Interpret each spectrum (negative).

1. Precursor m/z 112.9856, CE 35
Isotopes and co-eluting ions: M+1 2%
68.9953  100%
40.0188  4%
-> Tentatively Trifluoroacetic acid, O=C(O)C(F)(F)F (C2HF3O2, [M-H]-). Class: Carboxylic acids and derivatives. Retention 2.4 min.
Peaks: 68.9953: CF3- (CO2 lost)
Chance of each structure for C2HF3O2 [M-H]-: 66% Trifluoroacetic acid, O=C(O)C(F)(F)F; 34% other

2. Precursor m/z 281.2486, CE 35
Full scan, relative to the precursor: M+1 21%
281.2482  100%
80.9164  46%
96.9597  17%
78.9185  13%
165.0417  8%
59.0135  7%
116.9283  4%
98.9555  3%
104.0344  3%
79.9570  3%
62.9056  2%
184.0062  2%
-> Composition C18H33O2-; not identified further. Retention 2.3 min.

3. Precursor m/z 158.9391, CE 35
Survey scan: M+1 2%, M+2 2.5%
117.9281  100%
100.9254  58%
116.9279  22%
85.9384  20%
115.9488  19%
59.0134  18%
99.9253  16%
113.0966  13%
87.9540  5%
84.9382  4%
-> Reads as inorganic or metal-containing ion. Retention 2.3 min.

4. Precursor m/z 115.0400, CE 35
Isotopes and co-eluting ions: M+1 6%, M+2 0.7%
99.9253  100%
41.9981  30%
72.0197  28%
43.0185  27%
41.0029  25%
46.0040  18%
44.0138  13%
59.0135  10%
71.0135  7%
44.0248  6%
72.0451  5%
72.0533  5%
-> Composition C5H7O3-; not identified further. Some main peaks are unassigned, so the spectrum may be mixed. Retention 2.3 min.

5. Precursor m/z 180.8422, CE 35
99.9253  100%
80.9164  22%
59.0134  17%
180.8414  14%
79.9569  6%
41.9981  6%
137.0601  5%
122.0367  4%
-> Reads as inorganic or metal-containing ion. Retention 2.4 min.

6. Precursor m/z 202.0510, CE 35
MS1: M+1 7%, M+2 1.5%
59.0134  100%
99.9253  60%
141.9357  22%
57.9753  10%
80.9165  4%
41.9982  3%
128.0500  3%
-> Tentative composition C11H8NO3-. Retention 2.3 min.
Peaks: 59.0134: C2H3O2-
Chance of each structure for C11H9NO3 [M-H]-: 24% acetyl 1H-indole-3-carboxylate, CC(=O)OC(=O)c1c[nH]c2ccccc12; 76% other

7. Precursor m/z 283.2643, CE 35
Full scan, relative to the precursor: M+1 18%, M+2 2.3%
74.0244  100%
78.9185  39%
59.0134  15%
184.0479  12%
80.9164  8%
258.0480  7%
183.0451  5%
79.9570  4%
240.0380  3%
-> Composition C18H35O2-; not identified further. Some main peaks are unassigned, so the spectrum may be mixed. Retention 2.4 min.

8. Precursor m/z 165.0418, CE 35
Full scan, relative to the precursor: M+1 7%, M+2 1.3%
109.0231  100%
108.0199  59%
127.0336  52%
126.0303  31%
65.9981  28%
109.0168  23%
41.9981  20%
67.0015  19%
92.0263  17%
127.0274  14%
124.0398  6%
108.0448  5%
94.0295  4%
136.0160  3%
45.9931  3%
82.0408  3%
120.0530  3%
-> Likely formula C6H6N4O2 ([M-H]-, ion C6H5N4O2-). Retention 2.3 min.

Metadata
Species: Homo sapiens
Mass spectrometer: Thermo Orbitrap Fusion Lumos Tribrid
Preparation in this study: Bone marrow serum, untargeted LC-MS on Orbitrap Fusion Lumos, HILIC and reversed-phase columns, positive and negative ionisation.
Study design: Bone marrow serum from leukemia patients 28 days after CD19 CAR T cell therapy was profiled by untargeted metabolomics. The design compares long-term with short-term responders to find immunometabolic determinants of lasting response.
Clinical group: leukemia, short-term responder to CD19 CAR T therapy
Method: HILIC negative
Treatment: CD19 CAR T cell therapy
Material: bone marrow serum
Time: day 28 after CAR T infusion
Study: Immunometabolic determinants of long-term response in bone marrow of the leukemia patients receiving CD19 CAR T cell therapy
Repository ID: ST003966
